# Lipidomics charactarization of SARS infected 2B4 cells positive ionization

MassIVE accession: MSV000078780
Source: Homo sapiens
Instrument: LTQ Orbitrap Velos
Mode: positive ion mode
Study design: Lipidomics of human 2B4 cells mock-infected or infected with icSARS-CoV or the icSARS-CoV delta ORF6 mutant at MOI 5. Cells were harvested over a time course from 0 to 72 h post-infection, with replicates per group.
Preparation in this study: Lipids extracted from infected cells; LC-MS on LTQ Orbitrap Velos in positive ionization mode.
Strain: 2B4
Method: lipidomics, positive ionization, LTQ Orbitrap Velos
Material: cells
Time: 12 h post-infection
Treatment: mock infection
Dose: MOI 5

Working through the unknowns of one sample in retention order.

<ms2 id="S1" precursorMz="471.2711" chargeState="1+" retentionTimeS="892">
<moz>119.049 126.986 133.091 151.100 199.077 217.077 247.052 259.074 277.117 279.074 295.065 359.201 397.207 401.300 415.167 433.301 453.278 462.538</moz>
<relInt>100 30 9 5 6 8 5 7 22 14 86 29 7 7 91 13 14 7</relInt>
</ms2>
Best ion formula, uncertain: C28H39O6+. This scan alone may not settle the call. Much of the strong signal is not assigned to this ion.

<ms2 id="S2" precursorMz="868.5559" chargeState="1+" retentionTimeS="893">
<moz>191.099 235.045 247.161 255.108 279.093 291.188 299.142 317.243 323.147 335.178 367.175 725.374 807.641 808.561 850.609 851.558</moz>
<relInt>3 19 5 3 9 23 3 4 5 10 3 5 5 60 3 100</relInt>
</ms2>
The ion is C43H82NO16+. This scan alone may not settle the call.
Annotated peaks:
  235.045 C8H11O8+
  323.147 C17H23O6+
  335.178 C26H23+

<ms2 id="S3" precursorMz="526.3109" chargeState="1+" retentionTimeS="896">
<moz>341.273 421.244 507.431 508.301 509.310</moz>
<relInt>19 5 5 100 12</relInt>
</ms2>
Tentatively the lipid LPS 18:0 (C24H48NO9P, [M+H]+). This scan alone may not settle the call.
Annotated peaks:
  508.301 C24H47NO8P+ loss of H2O

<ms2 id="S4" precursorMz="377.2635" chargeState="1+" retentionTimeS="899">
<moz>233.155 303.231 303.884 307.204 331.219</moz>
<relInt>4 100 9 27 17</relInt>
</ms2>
Best ion formula, uncertain: C21H38NaO4+. This scan alone may not settle the call.
Annotated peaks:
  331.219 C19H32NaO3+ loss of C2H6O

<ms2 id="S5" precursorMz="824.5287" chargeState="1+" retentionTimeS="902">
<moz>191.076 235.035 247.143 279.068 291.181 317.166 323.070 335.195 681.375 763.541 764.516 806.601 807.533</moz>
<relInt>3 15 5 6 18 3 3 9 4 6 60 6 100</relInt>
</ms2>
Best ion formula, uncertain: C41H78NO15+. This scan alone may not settle the call.
Annotated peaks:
  279.068 C10H15O9+
  291.181 C14H27O6+
  764.516 C39H74NO13+ loss of C2H4O2

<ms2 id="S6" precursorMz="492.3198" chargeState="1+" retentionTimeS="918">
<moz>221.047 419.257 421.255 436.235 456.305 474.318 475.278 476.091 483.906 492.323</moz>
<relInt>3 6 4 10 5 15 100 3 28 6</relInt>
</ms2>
Best ion formula, uncertain: C28H47NO4P+. This ion alone may not settle the call. Much of the strong signal is not assigned to this ion.

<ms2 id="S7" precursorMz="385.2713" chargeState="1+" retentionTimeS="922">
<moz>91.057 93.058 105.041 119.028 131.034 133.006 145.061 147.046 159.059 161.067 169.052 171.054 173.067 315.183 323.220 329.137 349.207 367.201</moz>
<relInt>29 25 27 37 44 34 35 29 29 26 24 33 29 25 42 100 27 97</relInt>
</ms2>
Best ion formula, uncertain: C25H37O3+. This scan alone may not settle the call. Much of the strong signal is not assigned to this ion.

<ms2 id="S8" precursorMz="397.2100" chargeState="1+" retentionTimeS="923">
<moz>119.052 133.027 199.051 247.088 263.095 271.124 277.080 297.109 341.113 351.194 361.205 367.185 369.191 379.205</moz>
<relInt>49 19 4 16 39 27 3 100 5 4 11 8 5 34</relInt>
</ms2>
Best ion formula, uncertain: C23H29N2O4+.
Annotated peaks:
  133.027 C8H5O2+
  199.051 C11H7N2O2+
  297.109 C18H17O4+

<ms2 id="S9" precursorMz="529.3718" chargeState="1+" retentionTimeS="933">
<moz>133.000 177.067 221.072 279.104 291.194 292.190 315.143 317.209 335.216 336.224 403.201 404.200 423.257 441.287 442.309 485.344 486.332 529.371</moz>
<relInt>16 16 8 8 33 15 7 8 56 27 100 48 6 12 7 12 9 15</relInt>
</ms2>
The ion is C29H53O8+. This scan alone may not settle the call. Much of the strong signal is not assigned to this ion.

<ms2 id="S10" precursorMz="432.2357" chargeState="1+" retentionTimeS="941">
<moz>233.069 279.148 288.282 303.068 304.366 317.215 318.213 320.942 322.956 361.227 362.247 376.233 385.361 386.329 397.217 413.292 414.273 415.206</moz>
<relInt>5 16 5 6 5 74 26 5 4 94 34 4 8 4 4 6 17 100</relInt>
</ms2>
Best ion formula, uncertain: C24H34NO6+. This scan alone may not settle the call.
Annotated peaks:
  415.206 C24H31O6+ loss of NH3

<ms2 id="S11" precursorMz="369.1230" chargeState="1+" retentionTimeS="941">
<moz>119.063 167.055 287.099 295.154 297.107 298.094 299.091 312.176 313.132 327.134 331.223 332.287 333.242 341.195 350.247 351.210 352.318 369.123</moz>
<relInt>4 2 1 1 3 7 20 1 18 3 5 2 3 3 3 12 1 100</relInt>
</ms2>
The ion is C21H22O4P+. This scan alone may not settle the call.

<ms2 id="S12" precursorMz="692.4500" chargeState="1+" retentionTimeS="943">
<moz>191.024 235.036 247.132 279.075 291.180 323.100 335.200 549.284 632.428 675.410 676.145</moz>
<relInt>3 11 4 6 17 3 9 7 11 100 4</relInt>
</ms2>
Candidate ion formulas, none certain: C35H67NO10P+, score 0.09. Mass differences fit C2H4O2 to 632.428.

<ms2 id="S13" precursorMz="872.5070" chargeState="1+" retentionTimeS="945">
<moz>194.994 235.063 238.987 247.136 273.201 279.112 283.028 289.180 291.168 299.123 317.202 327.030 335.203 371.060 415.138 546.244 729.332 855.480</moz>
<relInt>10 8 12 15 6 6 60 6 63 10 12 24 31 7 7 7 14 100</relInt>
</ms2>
Best ion formula, uncertain: C48H74NO13+. This scan alone may not settle the call.
Annotated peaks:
  238.987 C2H7O13+
  283.028 C8H11O11+
  289.180 C18H25O3+
  371.060 C15H15O11+
  415.138 C22H23O8+
  855.480 C48H71O13+ loss of NH3

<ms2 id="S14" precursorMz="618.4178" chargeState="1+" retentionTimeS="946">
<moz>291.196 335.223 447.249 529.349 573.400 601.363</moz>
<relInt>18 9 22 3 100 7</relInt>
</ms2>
Best ion formula, uncertain: C32H60NO10+. This scan alone may not settle the call.
Annotated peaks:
  291.196 C18H27O3+
  573.400 C31H57O9+ loss of CH3NO

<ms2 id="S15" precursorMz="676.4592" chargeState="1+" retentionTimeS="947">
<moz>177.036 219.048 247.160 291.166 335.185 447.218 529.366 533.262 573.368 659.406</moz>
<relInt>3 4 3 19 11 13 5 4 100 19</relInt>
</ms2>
The ion is C35H66NO11+. This scan alone may not settle the call.

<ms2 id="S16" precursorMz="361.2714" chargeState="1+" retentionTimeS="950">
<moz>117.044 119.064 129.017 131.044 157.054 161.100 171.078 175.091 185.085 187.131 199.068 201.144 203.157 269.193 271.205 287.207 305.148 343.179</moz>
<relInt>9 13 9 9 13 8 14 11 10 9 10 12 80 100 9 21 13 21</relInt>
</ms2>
Best ion formula, uncertain: C23H37O3+. This scan alone may not settle the call. Much of the strong signal is not assigned to this ion.

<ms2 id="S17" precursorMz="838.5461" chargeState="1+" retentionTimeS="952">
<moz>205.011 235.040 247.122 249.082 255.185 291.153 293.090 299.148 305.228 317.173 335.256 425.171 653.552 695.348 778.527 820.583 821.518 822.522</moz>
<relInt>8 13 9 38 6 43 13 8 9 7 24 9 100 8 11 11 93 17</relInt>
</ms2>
Best ion formula, uncertain: C42H80NO15+. This scan alone may not settle the call.
Annotated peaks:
  299.148 C15H23O6+
  317.173 C19H25O4+
  335.256 C21H35O3+
  425.171 C28H25O4+
  778.527 C40H76NO13+ loss of C2H4O2
  821.518 C42H77O15+ loss of NH3

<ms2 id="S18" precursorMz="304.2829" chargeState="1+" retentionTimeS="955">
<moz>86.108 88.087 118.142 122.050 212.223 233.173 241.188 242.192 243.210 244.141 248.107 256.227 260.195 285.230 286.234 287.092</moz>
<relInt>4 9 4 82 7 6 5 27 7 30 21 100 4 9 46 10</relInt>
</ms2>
Best ion formula, uncertain: C17H38NO3+. This scan alone may not settle the call.

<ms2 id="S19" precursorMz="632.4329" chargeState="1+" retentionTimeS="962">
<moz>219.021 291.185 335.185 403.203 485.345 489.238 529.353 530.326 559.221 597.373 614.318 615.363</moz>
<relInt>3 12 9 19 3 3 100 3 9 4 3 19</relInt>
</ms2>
Likely formula C33H58O10 ([M+NH4]+, ion C33H62NO10+). This scan alone may not settle the call.
Annotated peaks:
  335.185 C19H27O5+
  529.353 C32H49O6+
Chance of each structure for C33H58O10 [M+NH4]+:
  0.34 CCCCCCCCCc1ccc(OCCOCCOCCOCCOCCOCCOCCOCCC(=O)OC)cc1
  0.05 CCCCCCCCCc1ccc(OCCOCCOCCOCCOCCOCCOCCOCCOCC=O)cc1
  0.03 CCCCCCCCCc1ccc(OCCOCCOCCOCCOCCOCCOCCOCCOC(C)=O)cc1
  0.58 something else

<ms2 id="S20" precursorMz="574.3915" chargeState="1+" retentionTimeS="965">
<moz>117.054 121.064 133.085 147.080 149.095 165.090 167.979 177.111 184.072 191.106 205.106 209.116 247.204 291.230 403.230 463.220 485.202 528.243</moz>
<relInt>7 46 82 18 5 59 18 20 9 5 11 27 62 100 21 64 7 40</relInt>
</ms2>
Tentatively CCCCCCCCCc1ccc(OCCOCCOCCOCCOCCOCCOCCC(=O)O)cc1 (C30H52O9, [M+NH4]+).
Annotated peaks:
  117.054 C5H9O3+
  121.064 C8H9O+
  133.085 C6H13O3+
  147.080 C10H11O+
  149.095 C10H13O+
  165.090 C10H13O2+
  177.111 C8H17O4+
  191.106 C12H15O2+
  205.106 C9H17O5+
  209.116 C12H17O3+
  247.204 C17H27O+
  291.230 C19H31O2+
  403.230 C20H35O8+
Chance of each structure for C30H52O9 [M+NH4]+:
  0.56 CCCCCCCCCc1ccc(OCCOCCOCCOCCOCCOCCOCCC(=O)O)cc1
  0.04 CCCCCCCCCc1ccc(OCCOCCOCCOCCOCCOCCOCC(=O)OC)cc1
  0.40 something else

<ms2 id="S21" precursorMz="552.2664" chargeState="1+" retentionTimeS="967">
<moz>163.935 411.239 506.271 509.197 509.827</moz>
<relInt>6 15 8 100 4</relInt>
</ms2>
The ion is C26H44NNaO8P+. This scan alone may not settle the call. Much of the strong signal is not assigned to this ion.

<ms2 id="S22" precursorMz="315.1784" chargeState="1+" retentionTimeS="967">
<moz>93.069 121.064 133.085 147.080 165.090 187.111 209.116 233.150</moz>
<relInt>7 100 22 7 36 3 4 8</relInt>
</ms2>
Tentatively 2-[2-[2-[2-(2-phenoxyethoxy)ethoxy]ethoxy]ethoxy]ethanol, OCCOCCOCCOCCOCCOc1ccccc1 (C16H26O6, [M+H]+).
Annotated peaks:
  93.069 C7H9+
  121.064 C8H9O+
  133.085 C6H13O3+
  147.080 C10H11O+
  165.090 C10H13O2+
  209.116 C12H17O3+
Chance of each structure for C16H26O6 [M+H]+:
  0.64 2-[2-[2-[2-(2-phenoxyethoxy)ethoxy]ethoxy]ethoxy]ethanol, OCCOCCOCCOCCOCCOc1ccccc1
  0.36 something else

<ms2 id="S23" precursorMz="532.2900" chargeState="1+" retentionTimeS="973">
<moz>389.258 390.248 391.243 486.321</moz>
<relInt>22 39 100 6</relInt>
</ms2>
Candidate ion formulas, none certain: C26H46NO8S+, score 0.12.

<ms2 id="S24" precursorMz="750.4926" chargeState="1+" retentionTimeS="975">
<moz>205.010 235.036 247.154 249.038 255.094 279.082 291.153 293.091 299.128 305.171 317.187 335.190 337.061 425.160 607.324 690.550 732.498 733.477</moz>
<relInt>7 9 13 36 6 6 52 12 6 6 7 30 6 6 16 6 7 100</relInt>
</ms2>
The ion is C38H72NO13+. This scan alone may not settle the call.
Annotated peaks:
  247.154 C12H23O5+
  249.038 C12H9O6+
  299.128 C18H19O4+
  305.171 C18H25O4+
  317.187 C23H25O+
  425.160 C17H29O12+
  607.324 C29H51O13+
  733.477 C38H69O13+ loss of NH3

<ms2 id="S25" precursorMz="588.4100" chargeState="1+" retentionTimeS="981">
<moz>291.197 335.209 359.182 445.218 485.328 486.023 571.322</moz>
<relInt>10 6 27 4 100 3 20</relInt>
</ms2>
Likely formula C31H54O9 ([M+NH4]+, ion C31H58NO9+). This scan alone may not settle the call.
Annotated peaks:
  335.209 C16H31O7+
  485.328 C30H45O5+
Chance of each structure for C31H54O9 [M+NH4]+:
  0.30 CCCCCCCCCc1ccc(OCCOCCOCCOCCOCCOCCOCCC(=O)OC)cc1
  0.09 CCCCCCCCCc1ccc(OCCOCCOCCOCCOCCOCCOCCCC(=O)O)cc1
  0.61 something else
